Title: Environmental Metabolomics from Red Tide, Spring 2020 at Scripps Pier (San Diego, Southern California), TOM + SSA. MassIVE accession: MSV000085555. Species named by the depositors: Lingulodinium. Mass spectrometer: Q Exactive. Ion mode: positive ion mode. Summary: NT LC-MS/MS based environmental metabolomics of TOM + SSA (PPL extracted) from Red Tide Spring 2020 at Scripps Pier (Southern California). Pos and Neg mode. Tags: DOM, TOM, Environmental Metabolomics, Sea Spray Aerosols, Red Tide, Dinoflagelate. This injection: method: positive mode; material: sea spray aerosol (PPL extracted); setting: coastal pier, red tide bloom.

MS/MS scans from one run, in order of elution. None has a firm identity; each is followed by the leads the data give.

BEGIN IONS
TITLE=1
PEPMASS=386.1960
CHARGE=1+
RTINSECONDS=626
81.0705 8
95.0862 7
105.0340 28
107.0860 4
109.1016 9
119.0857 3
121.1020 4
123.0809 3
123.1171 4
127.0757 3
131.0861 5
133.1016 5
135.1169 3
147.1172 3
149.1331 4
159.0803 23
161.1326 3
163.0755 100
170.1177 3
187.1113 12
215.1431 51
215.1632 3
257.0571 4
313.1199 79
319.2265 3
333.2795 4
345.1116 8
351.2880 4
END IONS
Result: Tentative composition C22H28NO5+. Estimated probability 0.61.

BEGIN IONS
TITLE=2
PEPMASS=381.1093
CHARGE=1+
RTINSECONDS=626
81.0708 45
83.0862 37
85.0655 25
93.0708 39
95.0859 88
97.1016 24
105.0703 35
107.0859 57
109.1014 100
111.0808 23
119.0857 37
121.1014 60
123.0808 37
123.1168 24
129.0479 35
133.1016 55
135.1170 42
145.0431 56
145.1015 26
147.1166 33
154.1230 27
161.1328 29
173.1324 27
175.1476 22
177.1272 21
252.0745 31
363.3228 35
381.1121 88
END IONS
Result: Tentatively Di(propylene glycol) dibenzoate, CC(COCC(C)OC(=O)c1ccccc1)OC(=O)c1ccccc1 or a related isomer (C20H22O5, [M+K]+). Another ion of the same compound would help confirm this. Estimated probability 0.68.

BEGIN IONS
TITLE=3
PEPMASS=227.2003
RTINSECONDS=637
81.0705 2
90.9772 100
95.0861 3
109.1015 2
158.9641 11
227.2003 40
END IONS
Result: Tentative composition C14H27O2+. Some main peaks are unassigned, so the spectrum may be mixed.

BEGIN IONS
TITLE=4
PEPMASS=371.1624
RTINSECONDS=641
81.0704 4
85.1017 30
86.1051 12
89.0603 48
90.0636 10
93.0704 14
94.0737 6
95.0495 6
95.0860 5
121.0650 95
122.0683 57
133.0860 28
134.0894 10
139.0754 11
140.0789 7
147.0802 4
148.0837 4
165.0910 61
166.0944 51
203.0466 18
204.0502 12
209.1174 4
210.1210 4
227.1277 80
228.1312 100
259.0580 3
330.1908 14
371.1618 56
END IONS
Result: Fragments with one fitting formula: 133.0860 C6H13O3+, 121.0650 C8H9O+, 93.0704 C7H9+, 89.0603 C4H9O2+, 85.1017 C6H13+. Often a marker: 133.0860 (polyethylene glycol unit), 89.0603 (polyethylene glycol unit); isomers are possible. No formula scored well. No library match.

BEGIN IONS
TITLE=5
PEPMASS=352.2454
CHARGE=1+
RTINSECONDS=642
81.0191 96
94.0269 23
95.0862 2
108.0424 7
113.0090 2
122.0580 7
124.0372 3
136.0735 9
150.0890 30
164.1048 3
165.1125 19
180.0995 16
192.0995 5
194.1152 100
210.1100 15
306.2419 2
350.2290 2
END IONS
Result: C18H35NNaO4+; most likely C18H35NO4 as [M+Na]+. No structure assigned. Estimated probability 0.77.
Ranked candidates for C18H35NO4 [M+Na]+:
CCCCCCCCC1OOC(CCCCCCCC(N)=O)O1 (in silico), p=19%
none of these, p=81%

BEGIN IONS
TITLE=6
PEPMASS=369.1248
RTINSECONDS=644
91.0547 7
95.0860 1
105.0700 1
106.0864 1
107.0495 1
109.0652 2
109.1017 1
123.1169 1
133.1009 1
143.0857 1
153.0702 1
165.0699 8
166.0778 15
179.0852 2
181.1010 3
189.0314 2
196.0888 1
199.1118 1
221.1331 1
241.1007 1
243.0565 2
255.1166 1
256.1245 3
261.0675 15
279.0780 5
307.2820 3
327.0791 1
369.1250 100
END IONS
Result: C21H22O4P+; most likely C21H21O4P as [M+H]+. No structure assigned. Estimated probability 0.95.
Ranked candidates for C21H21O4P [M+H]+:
Tri-o-tolyl phosphate, Cc1ccccc1OP(=O)(Oc1ccccc1C)Oc1ccccc1C, p=21%
Tris(4-methylphenyl) phosphate, Cc1ccc(OP(=O)(Oc2ccc(C)cc2)Oc2ccc(C)cc2)cc1, p=15%
Tri-m-Tolyl Phosphate, Cc1cccc(OP(=O)(Oc2cccc(C)c2)Oc2cccc(C)c2)c1, p=11%
Cc1ccc(OP(=O)(Oc2cccc(C)c2)Oc2cccc(C)c2)cc1, p=3%
none of these, p=50%

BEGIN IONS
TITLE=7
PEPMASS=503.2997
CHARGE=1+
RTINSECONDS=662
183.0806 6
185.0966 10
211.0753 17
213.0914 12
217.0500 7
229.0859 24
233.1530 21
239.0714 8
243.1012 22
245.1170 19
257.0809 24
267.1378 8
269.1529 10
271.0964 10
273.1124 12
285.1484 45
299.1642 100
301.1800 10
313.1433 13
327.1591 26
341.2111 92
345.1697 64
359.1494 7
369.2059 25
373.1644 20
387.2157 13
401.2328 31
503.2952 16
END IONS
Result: The ion is C29H43O7+.

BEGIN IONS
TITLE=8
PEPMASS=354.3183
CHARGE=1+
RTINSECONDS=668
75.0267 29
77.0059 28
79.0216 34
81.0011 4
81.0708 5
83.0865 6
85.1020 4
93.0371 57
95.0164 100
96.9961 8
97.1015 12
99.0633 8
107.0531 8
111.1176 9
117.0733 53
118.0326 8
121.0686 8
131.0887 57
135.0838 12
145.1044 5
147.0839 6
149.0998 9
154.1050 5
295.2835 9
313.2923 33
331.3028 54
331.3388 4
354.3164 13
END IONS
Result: Fragments with one fitting formula: 111.1176 C8H15+, 97.1015 C7H13+. No formula scored well. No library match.

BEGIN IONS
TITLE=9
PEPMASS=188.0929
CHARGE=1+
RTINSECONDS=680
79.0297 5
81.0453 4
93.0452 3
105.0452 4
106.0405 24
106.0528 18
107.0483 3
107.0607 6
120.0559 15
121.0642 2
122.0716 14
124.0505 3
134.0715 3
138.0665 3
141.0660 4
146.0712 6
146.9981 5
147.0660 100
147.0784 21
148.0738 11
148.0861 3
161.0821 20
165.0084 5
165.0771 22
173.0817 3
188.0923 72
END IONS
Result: Losses from the precursor: HCN to 161.0821. The ion is C9H10N5+.

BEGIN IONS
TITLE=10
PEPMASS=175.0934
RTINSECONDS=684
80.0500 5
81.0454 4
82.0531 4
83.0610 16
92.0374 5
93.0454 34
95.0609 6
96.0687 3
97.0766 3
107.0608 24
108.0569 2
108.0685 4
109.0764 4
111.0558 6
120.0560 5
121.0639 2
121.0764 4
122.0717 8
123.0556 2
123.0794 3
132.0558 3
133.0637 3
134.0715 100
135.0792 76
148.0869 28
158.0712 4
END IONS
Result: No formula scored well. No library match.

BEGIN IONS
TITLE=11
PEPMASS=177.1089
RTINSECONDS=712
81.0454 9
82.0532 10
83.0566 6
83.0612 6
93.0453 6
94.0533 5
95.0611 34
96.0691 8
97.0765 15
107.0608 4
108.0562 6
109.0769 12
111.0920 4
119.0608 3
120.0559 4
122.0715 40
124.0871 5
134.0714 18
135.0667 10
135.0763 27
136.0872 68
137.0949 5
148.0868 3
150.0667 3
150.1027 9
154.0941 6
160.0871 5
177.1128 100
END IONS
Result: No formula scored well. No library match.

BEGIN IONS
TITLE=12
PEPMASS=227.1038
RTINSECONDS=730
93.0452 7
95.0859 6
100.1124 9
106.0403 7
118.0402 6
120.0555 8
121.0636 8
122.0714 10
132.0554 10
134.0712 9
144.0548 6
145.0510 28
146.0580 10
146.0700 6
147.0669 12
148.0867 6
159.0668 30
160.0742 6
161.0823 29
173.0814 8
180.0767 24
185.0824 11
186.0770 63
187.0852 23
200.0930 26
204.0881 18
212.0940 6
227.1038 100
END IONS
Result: Losses from the precursor: HCN to 200.0930. Tentative composition C11H11N6+. Estimated probability 0.59.

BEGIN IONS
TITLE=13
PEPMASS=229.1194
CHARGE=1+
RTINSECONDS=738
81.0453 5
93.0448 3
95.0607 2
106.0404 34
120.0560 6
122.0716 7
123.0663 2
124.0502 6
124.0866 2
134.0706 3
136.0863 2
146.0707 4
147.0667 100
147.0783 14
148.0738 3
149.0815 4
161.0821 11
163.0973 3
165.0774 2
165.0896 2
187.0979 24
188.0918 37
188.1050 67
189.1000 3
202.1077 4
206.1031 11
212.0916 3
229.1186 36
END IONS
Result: Tentative composition C11H13N6+. Estimated probability 0.57.

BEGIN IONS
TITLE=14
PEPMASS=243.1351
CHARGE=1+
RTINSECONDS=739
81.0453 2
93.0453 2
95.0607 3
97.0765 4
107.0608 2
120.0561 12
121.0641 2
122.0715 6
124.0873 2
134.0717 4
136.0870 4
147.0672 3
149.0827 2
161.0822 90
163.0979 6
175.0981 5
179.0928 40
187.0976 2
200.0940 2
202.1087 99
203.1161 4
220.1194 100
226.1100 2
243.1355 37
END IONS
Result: The ion is C12H15N6+. Another ion of the same compound would help confirm this. Estimated probability 0.97.

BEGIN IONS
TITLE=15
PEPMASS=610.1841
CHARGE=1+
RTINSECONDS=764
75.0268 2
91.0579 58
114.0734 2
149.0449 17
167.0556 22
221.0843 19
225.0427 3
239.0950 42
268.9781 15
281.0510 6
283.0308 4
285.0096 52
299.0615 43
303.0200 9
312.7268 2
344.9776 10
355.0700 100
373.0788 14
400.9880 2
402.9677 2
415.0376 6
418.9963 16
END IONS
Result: Reads as siloxane background ion. Estimated probability 0.95.
